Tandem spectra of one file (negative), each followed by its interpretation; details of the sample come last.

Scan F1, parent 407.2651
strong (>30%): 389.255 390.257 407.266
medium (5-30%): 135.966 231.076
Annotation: Tentative composition C20H39O8-. Estimated probability 0.51. Retention 647 s.
Chance of each structure for C19H38O6 [M+HCOO]-: 2-(hydroxymethyl)-6-tridecoxyoxane-3,4,5-triol, CCCCCCCCCCCCCOC1OC(CO)C(O)C(O)C1O: 10% | not listed: 90%
Peak formulas, by exact mass: 389.255 C20H37O7- (loss of H2O) | 407.266 precursor

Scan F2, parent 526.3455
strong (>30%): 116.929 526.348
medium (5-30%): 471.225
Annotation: Likely multiply charged ion. This ion alone may not settle the call. Estimated probability 0.90. Retention 562 s.

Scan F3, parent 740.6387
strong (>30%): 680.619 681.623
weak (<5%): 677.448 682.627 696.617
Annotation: Losses from the precursor: C2H4O2 to 680.619. Tentative formulas, best first: C48H86NO2S- (60% of fragment height). Retention 646 s.

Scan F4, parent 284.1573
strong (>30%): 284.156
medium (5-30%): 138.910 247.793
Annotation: Likely multiply charged ion. This ion alone may not settle the call. Estimated probability 0.90. Retention 431 s.

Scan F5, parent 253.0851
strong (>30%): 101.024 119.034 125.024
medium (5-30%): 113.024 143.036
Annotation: Not annotated. Retention 35 s.

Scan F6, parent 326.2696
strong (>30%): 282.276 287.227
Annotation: Composition C19H36NO3-; not identified further. This scan alone may not settle the call. Retention 641 s.

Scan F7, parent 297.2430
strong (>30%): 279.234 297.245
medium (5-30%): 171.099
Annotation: Likely formula C18H34O3 ([M-H]-, ion C18H33O3-). Estimated probability 0.98. Retention 425 s.
Peak formulas, by exact mass: 279.234 C18H31O2- (loss of H2O) | 297.245 precursor

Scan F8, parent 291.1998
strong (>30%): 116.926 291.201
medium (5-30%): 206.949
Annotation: Tentative composition C15H31O3S-. This ion alone may not settle the call. Retention 403 s.

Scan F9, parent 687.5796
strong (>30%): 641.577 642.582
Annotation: Likely inorganic or metal-containing ion. Estimated probability 0.80. Retention 539 s.

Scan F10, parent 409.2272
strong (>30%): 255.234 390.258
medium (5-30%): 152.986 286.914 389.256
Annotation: Tentative composition C19H37O7S-. Estimated probability 0.61. Retention 465 s.
Peak formulas, by exact mass: 152.986 C3H5O5S- | 255.234 C16H31O2- (loss of C3H6O5S)

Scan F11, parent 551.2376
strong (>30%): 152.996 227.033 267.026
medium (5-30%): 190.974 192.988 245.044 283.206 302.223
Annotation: Likely the lipid LPG 20:5 (C26H43O9P, [M+Na-2H]-). This ion alone may not settle the call. Estimated probability 0.81. Retention 409 s.
Peak formulas, by exact mass: 190.974 C3H5NaO6P- | 192.988 C3H7NaO6P- | 267.026 C6H13NaO8P-

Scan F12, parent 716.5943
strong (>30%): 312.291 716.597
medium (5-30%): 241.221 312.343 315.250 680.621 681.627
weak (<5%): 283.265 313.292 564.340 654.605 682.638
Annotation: Tentative composition C42H83ClNO5-. This ion alone may not settle the call. Estimated probability 0.54. Retention 663 s.
Peak formulas, by exact mass: 283.265 C18H35O2- | 312.291 C19H38NO2- | 654.605 C40H80NO5- (loss of C2H3Cl) | 680.621 C42H82NO5- (loss of HCl) | 716.597 precursor

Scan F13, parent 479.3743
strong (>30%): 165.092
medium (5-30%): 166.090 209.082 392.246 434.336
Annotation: Tentative composition C29H51O5-. Estimated probability 0.64. Retention 590 s.
Chance of each structure for C27H48O3 [M+CH3COO]-: Cholestane-3,5,6-triol, CC(C)CCCC(C)C1CCC2C3CC(O)C4(O)CC(O)CCC4(C)C3CCC12C: 30% | not listed: 70%
Peak formulas, by exact mass: 165.092 C10H13O2- | 209.082 C11H13O4-

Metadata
Organism: Asparagopsis taxiformis
Instrument: Bruker timsTOF
Study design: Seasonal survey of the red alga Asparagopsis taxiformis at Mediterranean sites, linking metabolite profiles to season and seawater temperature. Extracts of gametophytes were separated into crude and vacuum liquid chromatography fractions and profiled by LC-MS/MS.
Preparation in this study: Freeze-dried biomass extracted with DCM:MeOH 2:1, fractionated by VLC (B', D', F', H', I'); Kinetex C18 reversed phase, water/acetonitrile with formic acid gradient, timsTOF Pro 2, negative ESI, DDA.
Time: Winter
Material: gametophyte thalli
Sampling year: 2021
Data set: Seasonal Signatures in Asparagopsis taxiformis (Rhodophyta) Holobiont: Linking Epiphytic Microbial Communities, Metabolite Profiles, and Bioactivity
